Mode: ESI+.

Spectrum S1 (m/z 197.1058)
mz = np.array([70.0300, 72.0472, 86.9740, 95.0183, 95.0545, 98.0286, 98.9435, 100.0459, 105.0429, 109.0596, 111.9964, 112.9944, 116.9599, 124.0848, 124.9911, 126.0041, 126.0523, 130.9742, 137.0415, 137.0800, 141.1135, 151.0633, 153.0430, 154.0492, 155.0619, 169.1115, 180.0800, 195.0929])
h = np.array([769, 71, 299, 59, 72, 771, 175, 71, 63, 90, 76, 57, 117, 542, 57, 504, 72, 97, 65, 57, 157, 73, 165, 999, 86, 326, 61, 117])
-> Neutral losses: CO to 169.1115. Eluted at 4.0 min.

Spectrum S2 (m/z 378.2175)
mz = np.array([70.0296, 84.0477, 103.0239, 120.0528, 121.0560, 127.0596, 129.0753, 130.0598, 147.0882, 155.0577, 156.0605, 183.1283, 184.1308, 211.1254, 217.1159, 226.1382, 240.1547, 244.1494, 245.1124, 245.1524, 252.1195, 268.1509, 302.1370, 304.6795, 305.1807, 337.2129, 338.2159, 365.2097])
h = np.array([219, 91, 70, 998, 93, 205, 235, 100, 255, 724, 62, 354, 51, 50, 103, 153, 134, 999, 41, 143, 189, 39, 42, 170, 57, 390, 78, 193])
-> Unassigned. Eluted at 2.7 min.

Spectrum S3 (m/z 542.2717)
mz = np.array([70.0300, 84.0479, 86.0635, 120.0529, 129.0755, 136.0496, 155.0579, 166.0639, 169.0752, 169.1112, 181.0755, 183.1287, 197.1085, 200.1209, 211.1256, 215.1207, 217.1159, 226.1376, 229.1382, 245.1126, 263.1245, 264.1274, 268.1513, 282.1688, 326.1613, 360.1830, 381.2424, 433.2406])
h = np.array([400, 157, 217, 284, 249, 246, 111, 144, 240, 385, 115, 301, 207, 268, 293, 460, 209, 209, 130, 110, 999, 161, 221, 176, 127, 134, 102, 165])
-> Unassigned. Eluted at 3.1 min.

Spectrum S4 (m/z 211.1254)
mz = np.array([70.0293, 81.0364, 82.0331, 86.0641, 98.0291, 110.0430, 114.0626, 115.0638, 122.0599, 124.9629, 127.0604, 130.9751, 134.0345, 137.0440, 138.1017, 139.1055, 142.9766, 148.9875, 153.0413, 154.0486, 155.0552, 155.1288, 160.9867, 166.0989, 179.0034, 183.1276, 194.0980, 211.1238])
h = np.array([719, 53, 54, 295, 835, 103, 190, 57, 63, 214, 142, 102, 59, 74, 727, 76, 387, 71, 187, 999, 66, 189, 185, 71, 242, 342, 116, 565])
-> Neutral losses: NH3 to 194.0980. Eluted at 4.2 min.

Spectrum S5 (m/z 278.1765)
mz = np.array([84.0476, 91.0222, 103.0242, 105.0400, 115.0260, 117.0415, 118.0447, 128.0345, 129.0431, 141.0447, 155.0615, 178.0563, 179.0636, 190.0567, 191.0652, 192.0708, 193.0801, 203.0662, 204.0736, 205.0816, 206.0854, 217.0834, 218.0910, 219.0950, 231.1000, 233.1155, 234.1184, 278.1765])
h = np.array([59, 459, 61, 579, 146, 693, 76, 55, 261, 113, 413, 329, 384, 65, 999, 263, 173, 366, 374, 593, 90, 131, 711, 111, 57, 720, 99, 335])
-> By mass alone: 128.0345 C5H6NO3+. Eluted at 3.8 min.

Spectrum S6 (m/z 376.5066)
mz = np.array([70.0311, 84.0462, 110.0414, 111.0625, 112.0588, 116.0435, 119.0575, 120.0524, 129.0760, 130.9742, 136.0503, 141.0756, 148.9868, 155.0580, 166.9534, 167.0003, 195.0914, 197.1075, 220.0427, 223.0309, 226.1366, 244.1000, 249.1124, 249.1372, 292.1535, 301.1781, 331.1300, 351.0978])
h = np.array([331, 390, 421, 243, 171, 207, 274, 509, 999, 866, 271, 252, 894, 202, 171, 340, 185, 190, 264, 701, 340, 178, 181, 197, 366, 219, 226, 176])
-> Reads as inorganic or metal-containing ion. This scan alone may not settle the call. Confidence 0.76. Eluted at 4.2 min.

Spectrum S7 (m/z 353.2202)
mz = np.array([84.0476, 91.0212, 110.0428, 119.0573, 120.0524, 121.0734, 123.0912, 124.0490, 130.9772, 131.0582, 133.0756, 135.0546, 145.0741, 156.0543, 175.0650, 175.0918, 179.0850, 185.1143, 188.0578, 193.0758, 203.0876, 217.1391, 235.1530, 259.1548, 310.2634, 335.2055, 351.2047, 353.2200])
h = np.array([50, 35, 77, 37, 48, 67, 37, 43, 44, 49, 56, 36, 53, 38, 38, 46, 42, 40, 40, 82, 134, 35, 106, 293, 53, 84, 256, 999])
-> By mass alone: 133.0756 C8H9N2+, 123.0912 C7H11N2+. Eluted at 4.1 min.

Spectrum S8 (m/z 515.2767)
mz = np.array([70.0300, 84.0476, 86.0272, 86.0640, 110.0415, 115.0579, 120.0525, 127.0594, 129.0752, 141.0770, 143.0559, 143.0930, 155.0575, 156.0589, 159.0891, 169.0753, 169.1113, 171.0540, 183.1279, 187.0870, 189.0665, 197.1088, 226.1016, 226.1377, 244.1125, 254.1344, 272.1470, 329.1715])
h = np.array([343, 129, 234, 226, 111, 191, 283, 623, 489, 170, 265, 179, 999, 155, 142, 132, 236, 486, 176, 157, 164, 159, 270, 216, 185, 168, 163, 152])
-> By mass alone: 143.0930 C5H11N4O+, 141.0770 C5H9N4O+. Eluted at 2.5 min.

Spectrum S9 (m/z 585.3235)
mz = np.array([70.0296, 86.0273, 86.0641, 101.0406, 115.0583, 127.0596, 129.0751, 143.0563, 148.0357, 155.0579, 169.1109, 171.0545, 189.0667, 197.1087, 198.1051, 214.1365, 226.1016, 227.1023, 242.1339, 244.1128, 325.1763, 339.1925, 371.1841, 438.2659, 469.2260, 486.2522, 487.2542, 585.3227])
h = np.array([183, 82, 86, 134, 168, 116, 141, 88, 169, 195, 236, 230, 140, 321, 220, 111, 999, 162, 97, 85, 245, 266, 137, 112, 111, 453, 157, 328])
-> Unknown. Eluted at 2.5 min.

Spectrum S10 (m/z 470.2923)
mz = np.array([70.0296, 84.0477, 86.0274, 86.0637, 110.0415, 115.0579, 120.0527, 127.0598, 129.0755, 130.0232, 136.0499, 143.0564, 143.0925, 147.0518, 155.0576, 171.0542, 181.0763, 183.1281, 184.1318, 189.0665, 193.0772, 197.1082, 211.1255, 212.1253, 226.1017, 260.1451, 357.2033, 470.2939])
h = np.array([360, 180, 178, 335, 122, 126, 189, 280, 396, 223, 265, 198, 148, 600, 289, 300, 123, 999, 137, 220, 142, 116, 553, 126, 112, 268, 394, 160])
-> By mass alone: 143.0925 C5H11N4O+. Eluted at 2.4 min.

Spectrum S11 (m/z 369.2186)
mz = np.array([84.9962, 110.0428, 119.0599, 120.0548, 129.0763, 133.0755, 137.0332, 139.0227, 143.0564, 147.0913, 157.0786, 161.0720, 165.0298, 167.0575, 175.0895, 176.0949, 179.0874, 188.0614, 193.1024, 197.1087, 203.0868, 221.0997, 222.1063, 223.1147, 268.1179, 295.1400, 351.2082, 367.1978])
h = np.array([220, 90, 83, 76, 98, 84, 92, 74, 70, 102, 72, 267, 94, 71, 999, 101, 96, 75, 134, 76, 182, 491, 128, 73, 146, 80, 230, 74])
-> Neutral losses: H2O to 351.2082. By mass alone: 147.0913 C9H11N2+, 133.0755 C8H9N2+, 119.0599 C7H7N2+. Eluted at 4.3 min.

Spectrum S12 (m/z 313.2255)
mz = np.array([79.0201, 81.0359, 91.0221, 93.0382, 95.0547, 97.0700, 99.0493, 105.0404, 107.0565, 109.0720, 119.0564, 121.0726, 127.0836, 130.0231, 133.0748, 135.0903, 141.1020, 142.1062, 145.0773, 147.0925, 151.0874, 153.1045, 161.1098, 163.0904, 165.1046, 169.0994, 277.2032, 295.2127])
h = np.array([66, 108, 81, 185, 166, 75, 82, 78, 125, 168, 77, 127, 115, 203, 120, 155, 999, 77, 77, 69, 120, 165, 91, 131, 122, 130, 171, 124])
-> Neutral losses: 2 H2O to 277.2032. By mass alone: 141.1020 C7H13N2O+. Eluted at 4.1 min.

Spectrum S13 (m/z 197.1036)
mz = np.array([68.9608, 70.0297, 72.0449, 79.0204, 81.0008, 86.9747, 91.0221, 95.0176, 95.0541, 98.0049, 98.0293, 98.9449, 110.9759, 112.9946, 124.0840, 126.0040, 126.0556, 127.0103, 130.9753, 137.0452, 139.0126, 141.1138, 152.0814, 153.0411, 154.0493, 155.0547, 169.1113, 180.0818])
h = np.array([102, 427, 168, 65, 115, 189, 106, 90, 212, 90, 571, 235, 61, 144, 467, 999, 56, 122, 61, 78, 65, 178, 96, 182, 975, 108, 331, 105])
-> By mass alone: 152.0814 C7H10N3O+, 141.1138 C6H13N4+, 72.0449 C3H6NO+. Eluted at 4.0 min.

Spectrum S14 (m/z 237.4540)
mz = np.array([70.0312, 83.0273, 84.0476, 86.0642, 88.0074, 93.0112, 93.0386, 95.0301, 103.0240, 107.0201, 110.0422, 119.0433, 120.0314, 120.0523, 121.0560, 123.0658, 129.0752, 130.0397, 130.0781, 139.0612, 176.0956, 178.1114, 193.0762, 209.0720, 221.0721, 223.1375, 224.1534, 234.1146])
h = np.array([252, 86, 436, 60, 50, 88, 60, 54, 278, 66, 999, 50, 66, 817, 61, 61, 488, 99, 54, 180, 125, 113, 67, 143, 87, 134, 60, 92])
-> Unknown. Eluted at 2.5 min.

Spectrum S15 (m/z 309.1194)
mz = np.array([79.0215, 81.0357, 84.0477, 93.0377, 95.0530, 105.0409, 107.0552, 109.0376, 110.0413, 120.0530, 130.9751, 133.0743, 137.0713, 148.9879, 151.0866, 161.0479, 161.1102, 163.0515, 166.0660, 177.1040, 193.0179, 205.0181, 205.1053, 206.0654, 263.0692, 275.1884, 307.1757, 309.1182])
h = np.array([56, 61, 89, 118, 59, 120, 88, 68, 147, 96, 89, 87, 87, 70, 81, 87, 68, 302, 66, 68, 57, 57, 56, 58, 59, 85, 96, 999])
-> By mass alone: 151.0866 C8H11N2O+, 137.0713 C7H9N2O+. Eluted at 4.2 min.

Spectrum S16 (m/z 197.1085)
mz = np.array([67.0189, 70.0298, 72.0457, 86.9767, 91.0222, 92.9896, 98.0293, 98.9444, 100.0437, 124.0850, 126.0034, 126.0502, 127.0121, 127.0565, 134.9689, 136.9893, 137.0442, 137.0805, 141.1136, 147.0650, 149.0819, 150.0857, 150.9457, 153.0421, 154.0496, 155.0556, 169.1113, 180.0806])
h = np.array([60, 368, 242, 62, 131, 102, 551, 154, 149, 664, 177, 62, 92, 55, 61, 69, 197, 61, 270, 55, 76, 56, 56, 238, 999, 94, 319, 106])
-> Neutral losses: NH3 to 180.0806. Eluted at 4.0 min.

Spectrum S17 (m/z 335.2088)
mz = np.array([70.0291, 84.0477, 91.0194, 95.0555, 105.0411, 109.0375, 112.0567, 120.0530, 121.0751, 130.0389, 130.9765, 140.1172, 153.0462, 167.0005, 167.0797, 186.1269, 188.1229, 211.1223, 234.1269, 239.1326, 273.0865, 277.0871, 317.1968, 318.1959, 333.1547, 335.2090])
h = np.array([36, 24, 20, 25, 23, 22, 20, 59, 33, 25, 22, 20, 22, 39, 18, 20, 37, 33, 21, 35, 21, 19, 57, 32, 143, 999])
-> Neutral losses: H2O to 317.1968. By mass alone: 70.0291 C3H4NO+. Eluted at 4.3 min.

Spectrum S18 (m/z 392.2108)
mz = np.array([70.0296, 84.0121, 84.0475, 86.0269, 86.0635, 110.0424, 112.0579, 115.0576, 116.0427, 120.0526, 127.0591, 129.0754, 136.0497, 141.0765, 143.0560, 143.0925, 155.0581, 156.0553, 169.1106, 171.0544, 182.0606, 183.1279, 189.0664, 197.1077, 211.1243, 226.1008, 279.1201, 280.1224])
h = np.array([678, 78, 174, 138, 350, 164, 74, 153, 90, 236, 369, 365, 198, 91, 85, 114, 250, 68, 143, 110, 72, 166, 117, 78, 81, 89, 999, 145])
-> By mass alone: 156.0553 C9H6N3+, 143.0925 C5H11N4O+, 141.0765 C5H9N4O+. Eluted at 2.4 min.

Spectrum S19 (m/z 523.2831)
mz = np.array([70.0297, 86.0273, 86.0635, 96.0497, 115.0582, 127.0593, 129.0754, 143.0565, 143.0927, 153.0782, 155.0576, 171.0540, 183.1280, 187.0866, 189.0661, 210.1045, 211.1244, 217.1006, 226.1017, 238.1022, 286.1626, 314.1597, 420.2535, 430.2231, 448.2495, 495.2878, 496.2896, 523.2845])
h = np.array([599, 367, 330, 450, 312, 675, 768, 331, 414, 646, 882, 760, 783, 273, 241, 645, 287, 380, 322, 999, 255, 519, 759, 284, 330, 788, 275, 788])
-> Neutral losses: CO to 495.2878, C2H5NO2 to 448.2495. By mass alone: 143.0927 C5H11N4O+. Eluted at 2.3 min.

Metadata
Organism or sample type: Staphylococcus sp.
Mass spectrometer: impact HD
Extract: SPE HLB, 100% MeOH elution
Medium: TSB
Setting: human skin isolate
Material: culture extract of skin isolate
Project: Human Skin Microbiome Isolates
